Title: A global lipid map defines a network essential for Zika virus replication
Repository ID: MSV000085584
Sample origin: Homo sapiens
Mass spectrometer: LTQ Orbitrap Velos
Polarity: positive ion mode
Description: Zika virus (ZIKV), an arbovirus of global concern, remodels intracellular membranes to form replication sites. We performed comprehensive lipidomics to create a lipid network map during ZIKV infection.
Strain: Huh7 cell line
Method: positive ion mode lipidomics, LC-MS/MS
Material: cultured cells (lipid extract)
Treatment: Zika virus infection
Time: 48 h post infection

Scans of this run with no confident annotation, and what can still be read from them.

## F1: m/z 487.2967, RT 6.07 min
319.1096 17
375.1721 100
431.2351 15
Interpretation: Tentatively CC(C)(C)c1cc2c(c(C(C)(C)C)c1)OP(=O)(O)Oc1c(cc(C(C)(C)C)cc1C(C)(C)C)C2 (C29H43O4P, [M+H]+). Class: Organic phosphoric acids and derivatives.
Peak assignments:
- 319.1096 C17H20O4P+
- 375.1721 C21H28O4P+
- 431.2351 C25H36O4P+
Ranked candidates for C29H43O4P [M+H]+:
- CC(C)(C)c1cc2c(c(C(C)(C)C)c1)OP(=O)(O)Oc1c(cc(C(C)(C)C)cc1C(C)(C)C)C2: 0.53
- CC(C)(C)c1ccc2c(C(C)(C)C)c1Cc1c(C(C)(C)C)ccc(c1C(C)(C)C)OP(=O)(O)O2: 0.04
- COP1(=O)Oc2c(cc(C(C)(C)C)cc2C(C)(C)C)-c2cc(C(C)(C)C)cc(C(C)(C)C)c2O1: 0.04
- CC(C)(C)c1cc2c(c(C(C)(C)C)c1)Cc1c(cc(C(C)(C)C)cc1C(C)(C)C)OP(=O)(O)O2: 0.04
- not listed: 0.35

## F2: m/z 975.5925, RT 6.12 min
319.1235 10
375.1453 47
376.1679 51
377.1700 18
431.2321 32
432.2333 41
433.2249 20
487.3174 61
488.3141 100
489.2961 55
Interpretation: Best ion formula, uncertain: C58H87O8P2+. What was isolated is the M+2 isotope of that ion.

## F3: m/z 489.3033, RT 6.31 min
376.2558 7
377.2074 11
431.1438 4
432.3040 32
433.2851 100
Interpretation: Ion C29H44O4P+, likely [M+H]+ of C29H43O4P; structure open. What was isolated is the M+2 isotope of that ion.

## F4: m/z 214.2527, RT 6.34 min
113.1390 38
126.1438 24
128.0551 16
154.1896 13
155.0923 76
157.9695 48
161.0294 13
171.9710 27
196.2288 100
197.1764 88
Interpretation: Best ion formula, uncertain: C14H32N+. Some main peaks are unassigned, so the spectrum may be mixed.

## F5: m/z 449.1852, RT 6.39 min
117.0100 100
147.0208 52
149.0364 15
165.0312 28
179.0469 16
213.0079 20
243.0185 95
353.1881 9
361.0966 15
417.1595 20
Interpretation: Best ion formula, uncertain: C20H35O7P2+.
Peak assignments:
- 147.0208 C5H8O3P+
- 149.0364 C5H10O3P+
- 165.0312 C5H10O4P+
- 179.0469 C6H12O4P+
- 213.0079 C5H11O5P2+
- 243.0185 C6H13O6P2+
- 353.1881 C19H30O4P+
- 361.0966 C15H23O6P2+
- 417.1595 C19H31O6P2+

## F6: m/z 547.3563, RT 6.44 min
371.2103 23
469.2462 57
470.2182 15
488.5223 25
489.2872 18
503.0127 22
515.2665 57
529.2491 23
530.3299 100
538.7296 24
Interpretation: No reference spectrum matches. No formula scored well. Mass differences fit NH3 to 530.3299.

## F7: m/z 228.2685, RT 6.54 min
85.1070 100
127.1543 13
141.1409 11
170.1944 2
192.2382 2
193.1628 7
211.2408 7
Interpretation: Best ion formula, uncertain: C15H34N+. Some main peaks are unassigned, so the spectrum may be mixed.

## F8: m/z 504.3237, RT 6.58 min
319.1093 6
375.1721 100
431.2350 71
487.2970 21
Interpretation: Best ion formula, uncertain: C29H47NO4P+.
Peak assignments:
- 319.1093 C17H20O4P+
- 375.1721 C21H28O4P+
- 431.2350 C25H36O4P+
- 487.2970 C29H44O4P+
Ranked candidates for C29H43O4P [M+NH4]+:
- CC(C)(C)c1cc2c(c(C(C)(C)C)c1)OP(=O)(O)Oc1c(cc(C(C)(C)C)cc1C(C)(C)C)C2: 0.47
- not listed: 0.53

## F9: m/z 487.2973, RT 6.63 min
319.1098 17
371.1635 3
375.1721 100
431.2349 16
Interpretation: Ion C29H44O4P+, likely [M+H]+ of C29H43O4P; structure open. Class: Organic phosphoric acids and derivatives.
Peak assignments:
- 319.1098 C17H20O4P+
- 375.1721 C21H28O4P+
- 431.2349 C25H36O4P+
Ranked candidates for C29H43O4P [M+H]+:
- CC(C)(C)c1cc2c(c(C(C)(C)C)c1)OP(=O)(O)Oc1c(cc(C(C)(C)C)cc1C(C)(C)C)C2: 0.47
- not listed: 0.53

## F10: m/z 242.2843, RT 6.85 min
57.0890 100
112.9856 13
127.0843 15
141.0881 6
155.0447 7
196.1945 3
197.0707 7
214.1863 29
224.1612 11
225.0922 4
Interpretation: Best ion formula, uncertain: C16H36N+. A better scan would help confirm this.

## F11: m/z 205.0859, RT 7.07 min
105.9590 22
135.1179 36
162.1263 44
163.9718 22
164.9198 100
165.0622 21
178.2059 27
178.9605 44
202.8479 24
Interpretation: Likely inorganic or metal-containing ion. A better scan would help confirm this.

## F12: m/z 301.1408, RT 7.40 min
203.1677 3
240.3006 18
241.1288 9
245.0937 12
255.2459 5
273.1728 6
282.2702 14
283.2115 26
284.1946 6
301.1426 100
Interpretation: Ion formula C16H22NaO4+; adduct and structure open. Another ion of the same compound would help confirm this.

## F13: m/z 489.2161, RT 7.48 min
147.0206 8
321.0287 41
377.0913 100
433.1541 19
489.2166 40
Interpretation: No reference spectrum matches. Candidate ion formulas, none certain: C23H39O7P2+, score 0.27. Mass differences fit C4H8 to 433.1541.

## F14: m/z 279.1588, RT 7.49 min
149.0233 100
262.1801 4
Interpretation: Ion C16H23O4+, likely [M+H]+ of C16H22O4; structure open. Class: Benzene and substituted derivatives.
Peak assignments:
- 149.0233 C8H5O3+
Ranked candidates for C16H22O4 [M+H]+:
- Dibutyl phthalate, CCCCOC(=O)c1ccccc1C(=O)OCCCC: 0.29
- Diisobutyl phthalate, CC(C)COC(=O)c1ccccc1C(=O)OCC(C)C: 0.08
- Octyl hydrogen phthalate, CCCCCCCCOC(=O)c1ccccc1C(=O)O: 0.06
- not listed: 0.57

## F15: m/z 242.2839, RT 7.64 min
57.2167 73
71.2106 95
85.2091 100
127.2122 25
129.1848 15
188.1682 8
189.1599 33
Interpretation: Ion formula C16H36N+; adduct and structure open. A better scan would help confirm this.
